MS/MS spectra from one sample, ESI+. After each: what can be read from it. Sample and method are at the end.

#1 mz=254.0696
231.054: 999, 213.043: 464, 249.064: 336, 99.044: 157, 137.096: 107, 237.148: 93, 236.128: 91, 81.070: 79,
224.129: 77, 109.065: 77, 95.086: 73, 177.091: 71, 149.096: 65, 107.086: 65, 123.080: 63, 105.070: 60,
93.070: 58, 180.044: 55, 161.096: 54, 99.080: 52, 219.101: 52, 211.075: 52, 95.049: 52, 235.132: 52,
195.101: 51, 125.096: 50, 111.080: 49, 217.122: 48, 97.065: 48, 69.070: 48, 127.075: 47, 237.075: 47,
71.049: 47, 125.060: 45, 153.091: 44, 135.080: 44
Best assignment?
Likely metal adduct ion. Estimated probability 0.54. tR 140 s.

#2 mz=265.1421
265.141: 999 [C13H22NaO4+ precursor], 99.044: 181 [C5H7O2+], 85.065: 153 [C5H9O+], 93.070: 121 [C7H9+], 121.101: 111, 247.132: 94 [C13H20NaO3+ (H2O lost)], 205.122: 86 [C13H17O2+ (H5NaO2 lost)], 123.080: 75 [C8H11O+],
187.112: 68 [C13H15O+ (H7NaO3 lost)], 159.117: 59 [C12H15+], 207.101: 56, 109.065: 56 [C7H9O+], 181.086: 47 [C10H13O3+ (C3H9NaO lost)], 183.101: 47 [C10H15O3+ (C3H7NaO lost)], 189.091: 44, 101.060: 41 [C5H9O2+],
119.086: 41 [C9H11+], 165.091: 41 [C10H13O2+], 145.101: 39 [C11H13+], 229.122: 38, 135.080: 36 [C9H11O+], 161.096: 36 [C11H13O+], 201.127: 36, 137.096: 35 [C9H13O+],
95.086: 35 [C7H11+], 219.138: 32, 71.049: 31 [C4H7O+], 105.070: 29 [C8H9+], 147.080: 29 [C10H11O+], 107.086: 27 [C8H11+], 95.049: 26 [C6H7O+], 81.070: 24 [C6H9+],
149.096: 24 [C10H13O+], 137.060: 24 [C8H9O2+], 183.117: 22, 83.049: 21 [C5H7O+]
Annotation?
Tentative composition C13H22NaO4+. Another ion of the same compound would help confirm this. Estimated probability 0.80. tR 144 s.

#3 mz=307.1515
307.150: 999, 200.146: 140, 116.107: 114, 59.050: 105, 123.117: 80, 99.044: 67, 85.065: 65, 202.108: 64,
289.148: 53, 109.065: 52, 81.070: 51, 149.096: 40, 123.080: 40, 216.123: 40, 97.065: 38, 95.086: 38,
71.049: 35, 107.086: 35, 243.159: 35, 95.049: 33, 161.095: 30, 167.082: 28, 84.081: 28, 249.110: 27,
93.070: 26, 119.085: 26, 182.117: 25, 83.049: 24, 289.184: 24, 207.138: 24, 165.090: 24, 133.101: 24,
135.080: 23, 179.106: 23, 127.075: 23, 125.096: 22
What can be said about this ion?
Small ions: 123.117 C9H15+, 119.085 C9H11+, 107.086 C8H11+, 95.086 C7H11+, 93.070 C7H9+, 84.081 C5H10N+, 81.070 C6H9+, 59.050 C3H7O+. tR 143 s.

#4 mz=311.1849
311.185: 999 [C17H27O5+ precursor], 125.096: 603, 123.080: 514 [C8H11O+], 99.044: 429 [C5H7O2+], 127.112: 399 [C8H15O+], 165.091: 364 [C10H13O2+], 189.127: 360 [C13H17O+], 107.086: 354 [C8H11+],
155.107: 312 [C9H15O2+], 109.101: 310 [C8H13+], 93.070: 309 [C7H9+], 275.165: 279 [C17H23O3+ (2 H2O lost)], 169.122: 277 [C10H17O2+], 109.065: 273 [C7H9O+], 165.127: 261 [C11H17O+], 99.080: 256 [C6H11O+],
95.086: 254 [C7H11+], 149.096: 231 [C10H13O+], 153.091: 228 [C9H13O2+], 151.112: 224 [C10H15O+], 71.049: 223 [C4H7O+], 133.101: 216, 151.076: 216 [C9H11O2+], 127.075: 214 [C7H11O2+],
119.086: 201 [C9H11+], 275.201: 190, 85.065: 186 [C5H9O+], 137.096: 184 [C9H13O+], 135.080: 172 [C9H11O+], 81.070: 160 [C6H9+], 293.184: 159, 293.138: 158,
147.117: 157 [C11H15+], 105.070: 149 [C8H9+], 217.123: 146 [C14H17O2+ (C3H10O3 lost)], 111.080: 143 [C7H11O+]
What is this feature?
Tentative composition C17H27O5+. Estimated probability 0.87. tR 142 s.

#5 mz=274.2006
160.060: 999 [C6H10NO4+], 215.128: 724 [C11H19O4+ (C3H9N lost)], 239.128: 384, 215.107: 324, 274.200: 289 [C14H28NO4+ precursor], 201.054: 263, 114.055: 244 [C5H8NO2+], 221.118: 237,
211.133: 201 [C12H19O3+ (C2H9NO lost)], 111.080: 200 [C7H11O+], 95.049: 170 [C6H7O+], 99.044: 158 [C5H7O2+], 95.086: 157 [C7H11+], 181.086: 156, 209.117: 145, 153.091: 144,
205.074: 124, 137.060: 114 [C8H9O2+], 109.101: 112 [C8H13+], 193.123: 109 [C12H17O2+ (C2H11NO2 lost)], 109.065: 104 [C7H9O+], 127.075: 103 [C7H11O2+], 93.070: 103 [C7H9+], 107.085: 101 [C8H11+],
143.049: 95, 133.101: 93, 199.096: 92, 83.049: 89 [C5H7O+], 81.070: 88 [C6H9+], 125.096: 87, 97.065: 81 [C6H9O+], 123.080: 80 [C8H11O+],
142.050: 77 [C6H8NO3+], 101.060: 76 [C5H9O2+], 137.096: 75 [C9H13O+], 135.080: 75 [C9H11O+]
Which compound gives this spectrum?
Tentative composition C14H28NO4+. Estimated probability 0.59. tR 138 s.

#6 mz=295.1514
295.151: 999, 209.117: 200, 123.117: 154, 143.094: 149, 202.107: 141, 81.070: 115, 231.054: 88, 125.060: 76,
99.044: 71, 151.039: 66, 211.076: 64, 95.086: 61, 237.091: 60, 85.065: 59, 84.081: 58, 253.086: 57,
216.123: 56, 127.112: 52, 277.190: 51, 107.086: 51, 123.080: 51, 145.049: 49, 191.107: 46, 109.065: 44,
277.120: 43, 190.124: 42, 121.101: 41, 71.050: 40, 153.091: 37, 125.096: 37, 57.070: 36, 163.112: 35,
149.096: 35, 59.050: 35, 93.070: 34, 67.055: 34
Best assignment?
Small ions: 123.117 C9H15+, 107.086 C8H11+, 95.086 C7H11+, 93.070 C7H9+, 84.081 C5H10N+, 81.070 C6H9+, 71.050 C4H7O+, 67.055 C5H7+, 59.050 C3H7O+, 57.070 C4H9+. tR 143 s.

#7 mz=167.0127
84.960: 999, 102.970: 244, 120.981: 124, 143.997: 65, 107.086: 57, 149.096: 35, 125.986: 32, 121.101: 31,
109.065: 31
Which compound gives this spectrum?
Likely inorganic or metal-containing ion. Estimated probability 0.80. tR 145 s.

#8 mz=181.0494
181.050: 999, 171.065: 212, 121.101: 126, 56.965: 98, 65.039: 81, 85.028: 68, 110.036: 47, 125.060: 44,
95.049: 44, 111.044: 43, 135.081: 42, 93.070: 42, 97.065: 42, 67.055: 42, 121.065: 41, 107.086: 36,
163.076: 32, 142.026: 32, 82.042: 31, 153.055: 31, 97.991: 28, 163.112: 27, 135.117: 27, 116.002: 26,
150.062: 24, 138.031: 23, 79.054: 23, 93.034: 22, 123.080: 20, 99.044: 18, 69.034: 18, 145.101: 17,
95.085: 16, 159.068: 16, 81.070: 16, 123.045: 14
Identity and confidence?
Tentatively Syringic acid, COc1cc(C(=O)O)cc(OC)c1O (C9H10O5, [M+H-H2O]+). tR 148 s.

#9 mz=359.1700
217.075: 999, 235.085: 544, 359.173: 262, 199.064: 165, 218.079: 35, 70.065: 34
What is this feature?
Candidate ion formulas, none certain: C18H23N4O4+ 0.14. tR 142 s.

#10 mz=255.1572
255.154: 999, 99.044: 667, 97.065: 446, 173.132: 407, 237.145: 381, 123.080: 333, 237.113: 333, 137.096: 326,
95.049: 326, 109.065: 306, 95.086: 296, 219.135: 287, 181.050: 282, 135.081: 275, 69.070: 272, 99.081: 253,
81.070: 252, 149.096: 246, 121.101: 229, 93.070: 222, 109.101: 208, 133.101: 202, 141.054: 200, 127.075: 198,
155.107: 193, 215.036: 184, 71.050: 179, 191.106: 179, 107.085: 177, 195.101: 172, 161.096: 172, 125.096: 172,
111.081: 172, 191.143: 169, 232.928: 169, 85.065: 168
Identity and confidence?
Mass differences fit 2 H2O to 219.135. Small ions: 109.101 C8H13+, 107.085 C8H11+, 95.086 C7H11+, 93.070 C7H9+, 71.050 C4H7O+, 69.070 C5H9+. Candidate ion formulas, none certain: C14H23O4+ 0.43. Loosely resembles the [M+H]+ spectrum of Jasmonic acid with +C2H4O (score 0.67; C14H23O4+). tR 144 s.

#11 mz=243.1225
207.102: 999 [C12H15O3+ (2 H2O lost)], 183.102: 738 [C10H15O3+ (C2H4O2 lost)], 59.050: 526 [C3H7O+], 123.080: 515 [C8H11O+], 179.107: 498 [C11H15O2+ (CH2O2 + H2O lost)], 99.044: 479 [C5H7O2+], 95.086: 454 [C7H11+], 207.138: 409,
161.096: 391 [C11H13O+ (CH6O4 lost)], 101.060: 321 [C5H9O2+], 81.070: 320 [C6H9+], 225.112: 304 [C12H17O4+ (H2O lost)], 189.091: 295 [C12H13O2+ (3 H2O lost)], 107.086: 283 [C8H11+], 165.091: 274 [C10H13O2+ (C2H6O3 lost)], 143.107: 263 [C8H15O2+],
71.049: 259 [C4H7O+], 125.096: 257, 97.065: 256 [C6H9O+], 119.086: 250 [C9H11+], 95.049: 218 [C6H7O+], 243.123: 207 [C12H19O5+ precursor], 111.080: 206 [C7H11O+], 149.096: 205 [C10H13O+ (C2H6O4 lost)],
147.080: 205 [C10H11O+ (C2H8O4 lost)], 129.055: 161 [C6H9O3+], 109.065: 160 [C7H9O+], 137.096: 152 [C9H13O+], 93.070: 148 [C7H9+], 83.049: 135 [C5H7O+], 109.101: 127 [C8H13+], 167.107: 123 [C10H15O2+ (C2H4O3 lost)],
85.065: 123 [C5H9O+], 133.101: 117, 225.147: 115, 127.075: 113 [C7H11O2+]
Annotation?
Ion C12H19O5+, likely [M+H]+ of C12H18O5; structure open. Estimated probability 0.83. tR 150 s.

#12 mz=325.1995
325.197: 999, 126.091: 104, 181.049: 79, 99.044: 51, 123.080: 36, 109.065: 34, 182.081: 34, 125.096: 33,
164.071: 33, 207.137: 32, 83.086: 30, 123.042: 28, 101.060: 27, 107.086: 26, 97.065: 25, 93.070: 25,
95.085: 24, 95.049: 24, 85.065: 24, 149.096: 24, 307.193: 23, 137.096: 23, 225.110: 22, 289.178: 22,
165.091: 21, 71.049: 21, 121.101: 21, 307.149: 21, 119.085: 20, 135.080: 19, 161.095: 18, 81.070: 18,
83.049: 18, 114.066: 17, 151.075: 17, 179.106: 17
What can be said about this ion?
Mass differences fit 2 H2O to 289.178. Small ions: 119.085 C9H11+, 114.066 C4H8N3O+, 107.086 C8H11+, 95.085 C7H11+, 93.070 C7H9+, 83.086 C6H11+, 81.070 C6H9+, 71.049 C4H7O+. tR 147 s.

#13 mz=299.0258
184.006: 999 [C7H6NO3S+], 121.065: 599 [C8H9O+], 299.026: 400 [C10H11N4O3S2+ precursor], 178.086: 266, 148.050: 261 [C7H6N3O+], 136.039: 240 [C7H6NO2+], 120.044: 208 [C7H6NO+], 116.028: 198 [C3H6N3S+],
99.044: 171 [C5H7O2+], 127.112: 152, 93.034: 130 [C6H5O+], 81.070: 127 [C6H9+], 95.085: 124 [C7H11+], 195.102: 116, 109.101: 115, 281.136: 113,
95.049: 110 [C6H7O+], 93.070: 108 [C7H9+], 145.101: 108, 71.049: 103 [C4H7O+], 138.055: 103 [C7H8NO2+], 155.106: 98, 109.065: 96 [C7H9O+], 107.049: 95 [C7H7O+],
65.039: 87 [C5H5+], 111.080: 86 [C7H11O+], 135.080: 86, 57.070: 85, 263.163: 84, 133.101: 82, 137.096: 82, 165.091: 80,
83.086: 76, 71.086: 74, 161.060: 73, 119.086: 72
Which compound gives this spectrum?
Ion C10H11N4O3S2+, likely [M+H]+ of C10H10N4O3S2; structure open. Likely class: Benzene and substituted derivatives. Estimated probability 0.85. tR 143 s.
Structure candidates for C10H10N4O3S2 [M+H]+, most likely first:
- 0.15 Cc1nnc(NS(=O)(=O)c2ccc(NC=O)cc2)s1 (in silico)
- 0.85 other

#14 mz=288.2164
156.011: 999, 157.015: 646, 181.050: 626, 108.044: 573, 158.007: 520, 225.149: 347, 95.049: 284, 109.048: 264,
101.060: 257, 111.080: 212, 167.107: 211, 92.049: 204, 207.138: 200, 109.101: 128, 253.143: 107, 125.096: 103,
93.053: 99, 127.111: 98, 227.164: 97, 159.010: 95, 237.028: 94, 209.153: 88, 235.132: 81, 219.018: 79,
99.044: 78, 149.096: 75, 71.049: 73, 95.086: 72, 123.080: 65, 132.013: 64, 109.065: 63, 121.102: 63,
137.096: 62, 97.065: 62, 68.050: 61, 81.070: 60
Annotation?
Tentative composition C15H30NO4+. Another ion of the same compound would help confirm this. tR 147 s.

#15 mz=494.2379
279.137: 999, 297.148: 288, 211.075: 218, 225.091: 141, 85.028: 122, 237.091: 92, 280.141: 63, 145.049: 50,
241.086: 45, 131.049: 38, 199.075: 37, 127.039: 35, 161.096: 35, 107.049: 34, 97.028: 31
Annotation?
Ion C25H36NO9+, likely [M+NH4]+ of C25H32O9; structure open. Much of the strong signal is not assigned to this ion. tR 139 s.

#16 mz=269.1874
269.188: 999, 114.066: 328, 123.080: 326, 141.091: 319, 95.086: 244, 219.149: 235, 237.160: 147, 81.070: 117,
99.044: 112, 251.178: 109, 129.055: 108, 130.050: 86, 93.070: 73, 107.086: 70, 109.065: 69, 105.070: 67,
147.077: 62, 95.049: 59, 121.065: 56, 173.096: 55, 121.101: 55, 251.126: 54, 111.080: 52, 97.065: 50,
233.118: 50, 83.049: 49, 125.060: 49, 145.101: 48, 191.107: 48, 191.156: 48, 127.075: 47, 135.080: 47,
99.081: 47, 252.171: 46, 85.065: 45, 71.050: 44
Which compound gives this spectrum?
Mass differences fit H2O to 251.178. Small ions: 145.101 C11H13+, 130.050 C5H8NO3+, 107.086 C8H11+, 105.070 C8H9+, 97.065 C6H9O+, 95.086 C7H11+, 93.070 C7H9+, 81.070 C6H9+, 71.050 C4H7O+. tR 145 s.

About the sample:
Source: Homo sapiens
Mass spectrometer: Q Exactive
Preparation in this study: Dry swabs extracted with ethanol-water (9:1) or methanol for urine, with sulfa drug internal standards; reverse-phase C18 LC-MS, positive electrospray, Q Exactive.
Clinical group: healthy
Material: anal region
Method: C18 positive ESI, Q Exactive
Extract: ethanol-water (9:1)
Project: Amerindians UrbanizationGradient
Tags: feces, urine, skin, urban
Repository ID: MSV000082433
